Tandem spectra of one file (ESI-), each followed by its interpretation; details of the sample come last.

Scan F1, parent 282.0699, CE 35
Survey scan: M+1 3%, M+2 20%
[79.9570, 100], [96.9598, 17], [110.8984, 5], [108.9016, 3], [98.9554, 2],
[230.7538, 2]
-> Likely multiply charged ion. Another ion of the same compound would help confirm this. RT = 0.8 min

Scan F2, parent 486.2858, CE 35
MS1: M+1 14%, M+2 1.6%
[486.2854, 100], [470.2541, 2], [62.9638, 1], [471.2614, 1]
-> Tentative composition C29H42O4P-. The selected precursor is its M+1 isotope peak. RT = 0.9 min

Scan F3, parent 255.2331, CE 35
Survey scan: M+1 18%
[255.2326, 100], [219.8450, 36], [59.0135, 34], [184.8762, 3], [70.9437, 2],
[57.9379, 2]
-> C16H31O2-; most likely C16H32O2 as [M-H]-. No structure assigned. RT = 0.9 min

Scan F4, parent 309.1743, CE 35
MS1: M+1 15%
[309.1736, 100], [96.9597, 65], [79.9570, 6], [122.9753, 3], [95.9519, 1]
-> [M-H]- of C14H30O5S; probably C12-ae1s (tentative), CCCCCCCCCCCCOCCOS(=O)(=O)O or a near isomer. Class: Organic sulfuric acids and derivatives. RT = 0.9 min.
Possible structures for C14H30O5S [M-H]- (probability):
C12-ae1s (tentative), CCCCCCCCCCCCOCCOS(=O)(=O)O: 0.81
something else: 0.19
Fragment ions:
309.1736: C14H29O5S- (precursor)
122.9753: C2H3O4S-
96.9597: HO4S-

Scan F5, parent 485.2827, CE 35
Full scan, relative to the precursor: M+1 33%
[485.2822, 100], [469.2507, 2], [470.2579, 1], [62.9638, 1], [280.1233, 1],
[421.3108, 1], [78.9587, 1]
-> Tentative composition C29H42O4P-. RT = 0.9 min.
Possible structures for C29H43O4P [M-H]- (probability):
CC(C)(C)c1cc2c(c(C(C)(C)C)c1)OP(=O)(O)Oc1c(cc(C(C)(C)C)cc1C(C)(C)C)C2: 0.45
something else: 0.55
Fragment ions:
485.2822: C29H42O4P- (precursor)
470.2579: C28H39O4P-•
469.2507: C28H38O4P-
280.1233: C15H21O3P-•
78.9587: O3P-

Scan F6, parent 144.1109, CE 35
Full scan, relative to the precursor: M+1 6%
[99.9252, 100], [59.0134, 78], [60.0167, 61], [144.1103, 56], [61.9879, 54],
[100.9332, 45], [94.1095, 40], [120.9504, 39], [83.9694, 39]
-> Ion formula C8H15O2-; adduct and structure open. The selected precursor is its M+1 isotope peak. RT = 0.8 min

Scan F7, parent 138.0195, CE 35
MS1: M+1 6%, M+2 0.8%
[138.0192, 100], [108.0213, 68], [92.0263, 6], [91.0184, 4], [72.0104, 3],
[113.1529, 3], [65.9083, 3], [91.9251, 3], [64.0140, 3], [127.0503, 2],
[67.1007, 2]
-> Ion formula C6H4NO3-; adduct and structure open. RT = 0.9 min

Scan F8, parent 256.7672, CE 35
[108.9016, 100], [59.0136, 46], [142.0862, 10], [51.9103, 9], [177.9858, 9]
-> Likely inorganic or metal-containing ion. The spectrum may be mixed. RT = 0.8 min

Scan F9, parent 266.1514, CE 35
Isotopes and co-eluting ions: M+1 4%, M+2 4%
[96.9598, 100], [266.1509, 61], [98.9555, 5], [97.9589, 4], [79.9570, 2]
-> [M-H]- of C12H26O4S; probably Dodecyl sulfate, CCCCCCCCCCCCOS(=O)(=O)O or a near isomer. Class: Organic sulfuric acids and derivatives. The selected precursor is its M+1 isotope peak. RT = 0.9 min

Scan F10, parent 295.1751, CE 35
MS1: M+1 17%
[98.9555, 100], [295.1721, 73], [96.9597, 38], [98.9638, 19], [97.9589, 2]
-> Likely inorganic or metal-containing ion. RT = 0.9 min

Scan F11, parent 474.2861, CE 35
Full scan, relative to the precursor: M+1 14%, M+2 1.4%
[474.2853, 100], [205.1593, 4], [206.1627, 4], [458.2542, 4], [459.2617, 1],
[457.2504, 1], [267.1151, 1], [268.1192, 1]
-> Tentative composition C27H40NO6-. This scan alone may not settle the call. RT = 0.9 min.
Fragment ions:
474.2853: C27H40NO6- (precursor)
459.2617: C26H37NO6-•
458.2542: C26H36NO6-
205.1593: C14H21O-

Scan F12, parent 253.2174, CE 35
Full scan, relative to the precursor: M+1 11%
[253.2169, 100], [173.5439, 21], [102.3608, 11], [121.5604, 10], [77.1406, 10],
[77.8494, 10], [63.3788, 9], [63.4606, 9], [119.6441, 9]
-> Tentative composition C16H29O2-. This scan alone may not settle the call. RT = 0.8 min

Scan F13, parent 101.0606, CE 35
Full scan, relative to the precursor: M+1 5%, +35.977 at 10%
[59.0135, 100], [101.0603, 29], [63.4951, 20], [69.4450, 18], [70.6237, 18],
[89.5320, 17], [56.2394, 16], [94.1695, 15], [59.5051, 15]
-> Ion formula C5H9O2-; adduct and structure open. This scan alone may not settle the call. RT = 0.8 min

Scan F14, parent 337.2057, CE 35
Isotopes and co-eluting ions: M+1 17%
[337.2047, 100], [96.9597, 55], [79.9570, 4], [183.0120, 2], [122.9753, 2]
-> [M-H]- of C16H34O5S; probably 2-tetradecoxyethyl hydrogen sulfate, CCCCCCCCCCCCCCOCCOS(=O)(=O)O or a near isomer. Class: Organic sulfuric acids and derivatives. RT = 0.9 min.
Possible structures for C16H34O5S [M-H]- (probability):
2-tetradecoxyethyl hydrogen sulfate, CCCCCCCCCCCCCCOCCOS(=O)(=O)O: 0.79
something else: 0.21
Fragment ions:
337.2047: C16H33O5S- (precursor)
96.9597: HO4S-

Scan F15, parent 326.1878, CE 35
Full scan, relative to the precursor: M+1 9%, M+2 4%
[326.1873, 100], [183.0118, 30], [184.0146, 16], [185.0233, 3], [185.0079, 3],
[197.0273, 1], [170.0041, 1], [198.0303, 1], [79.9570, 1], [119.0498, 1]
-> Tentatively 4-dodecan-6-ylbenzenesulfonic acid, CCCCCCC(CCCCC)c1ccc(S(=O)(=O)O)cc1 or a related isomer (C18H30O3S, [M-H]-). Class: Benzene and substituted derivatives. The selected precursor is its M+1 isotope peak. RT = 0.9 min

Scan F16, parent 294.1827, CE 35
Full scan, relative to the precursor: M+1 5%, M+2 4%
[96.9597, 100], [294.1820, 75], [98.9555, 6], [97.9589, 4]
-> C14H29O4S-; most likely C14H30O4S as [M-H]-. No structure assigned. Class: Organic sulfuric acids and derivatives. The selected precursor is its M+1 isotope peak. RT = 0.9 min

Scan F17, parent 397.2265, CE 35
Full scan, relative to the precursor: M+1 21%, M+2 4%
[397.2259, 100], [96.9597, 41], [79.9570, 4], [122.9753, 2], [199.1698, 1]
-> Tentatively 2-[2-(2-dodecoxyethoxy)ethoxy]ethyl hydrogen sulfate, CCCCCCCCCCCCOCCOCCOCCOS(=O)(=O)O or a related isomer (C18H38O7S, [M-H]-). Class: Organic sulfuric acids and derivatives. RT = 0.9 min.
Possible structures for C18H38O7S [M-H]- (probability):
2-[2-(2-dodecoxyethoxy)ethoxy]ethyl hydrogen sulfate, CCCCCCCCCCCCOCCOCCOCCOS(=O)(=O)O: 0.59
something else: 0.41
Fragment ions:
397.2259: C18H37O7S- (precursor)
122.9753: C2H3O4S-
96.9597: HO4S-

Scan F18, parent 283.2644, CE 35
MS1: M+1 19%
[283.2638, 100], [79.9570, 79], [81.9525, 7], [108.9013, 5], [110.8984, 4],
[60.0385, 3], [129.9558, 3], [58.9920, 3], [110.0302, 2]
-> Tentative composition C18H35O2-. RT = 0.8 min

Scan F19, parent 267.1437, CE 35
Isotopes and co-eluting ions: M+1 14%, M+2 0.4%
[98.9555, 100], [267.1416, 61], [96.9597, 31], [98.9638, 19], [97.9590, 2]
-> Tentative composition C12H25O4S-. The selected precursor is its M+2 isotope peak. RT = 0.9 min

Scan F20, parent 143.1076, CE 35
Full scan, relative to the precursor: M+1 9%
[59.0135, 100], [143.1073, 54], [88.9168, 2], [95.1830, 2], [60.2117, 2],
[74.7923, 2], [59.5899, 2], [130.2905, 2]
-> C8H15O2-; most likely C8H16O2 as [M-H]-. No structure assigned. RT = 0.9 min.
Possible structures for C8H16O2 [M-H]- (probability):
Hexyl acetate, CCCCCCOC(C)=O: 0.09
octanoate, CCCCCCCC(=O)O: 0.09
something else: 0.82
Fragment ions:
143.1073: C8H15O2- (precursor)
59.0135: C2H3O2-

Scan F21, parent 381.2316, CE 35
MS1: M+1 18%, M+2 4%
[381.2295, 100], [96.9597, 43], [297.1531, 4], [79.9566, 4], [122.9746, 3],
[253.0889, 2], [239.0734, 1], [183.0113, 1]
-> Tentatively 2-(2-tetradecoxyethoxy)ethyl hydrogen sulfate, CCCCCCCCCCCCCCOCCOCCOS(=O)(=O)O or a related isomer (C18H38O6S, [M-H]-). Class: Organic sulfuric acids and derivatives. RT = 0.9 min.
Possible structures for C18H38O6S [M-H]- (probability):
2-(2-tetradecoxyethoxy)ethyl hydrogen sulfate, CCCCCCCCCCCCCCOCCOCCOS(=O)(=O)O: 0.58
something else: 0.42
Fragment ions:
381.2295: C18H37O6S- (precursor)
122.9746: C2H3O4S-
96.9597: HO4S-

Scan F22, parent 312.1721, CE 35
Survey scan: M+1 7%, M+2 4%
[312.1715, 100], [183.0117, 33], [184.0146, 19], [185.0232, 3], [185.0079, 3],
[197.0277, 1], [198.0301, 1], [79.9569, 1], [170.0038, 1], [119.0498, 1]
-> C17H27O3S-; most likely C17H28O3S as [M-H]-. No structure assigned. Class: Benzene and substituted derivatives. The selected precursor is its M+1 isotope peak. RT = 0.9 min

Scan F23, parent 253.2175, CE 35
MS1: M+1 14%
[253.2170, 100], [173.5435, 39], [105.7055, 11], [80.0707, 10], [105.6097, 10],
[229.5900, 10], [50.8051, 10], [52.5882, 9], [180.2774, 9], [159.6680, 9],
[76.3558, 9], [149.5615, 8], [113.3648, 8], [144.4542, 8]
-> Tentative composition C16H29O2-. This scan alone may not settle the call. RT = 0.9 min

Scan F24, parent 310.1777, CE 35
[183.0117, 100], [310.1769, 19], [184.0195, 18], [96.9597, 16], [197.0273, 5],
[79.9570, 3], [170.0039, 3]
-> Ion formula C14H29O5S-; adduct and structure open. The selected precursor is its M+1 isotope peak. RT = 0.9 min

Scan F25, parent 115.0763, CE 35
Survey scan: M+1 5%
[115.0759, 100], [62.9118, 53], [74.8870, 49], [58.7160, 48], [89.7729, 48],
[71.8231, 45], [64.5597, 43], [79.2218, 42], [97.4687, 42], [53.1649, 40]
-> Tentative composition C6H11O2-. This scan alone may not settle the call. Some main peaks are unassigned, so the spectrum may be mixed. RT = 0.9 min

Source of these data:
Species: Vibrio cholerae
Instrument: Thermo Fusion Orbitrap
Sample metadata: method: hilic neg; strain: N16961 background; material: bacterial cells; sample source: Bacterial origin; factor: mutanat
Dataset: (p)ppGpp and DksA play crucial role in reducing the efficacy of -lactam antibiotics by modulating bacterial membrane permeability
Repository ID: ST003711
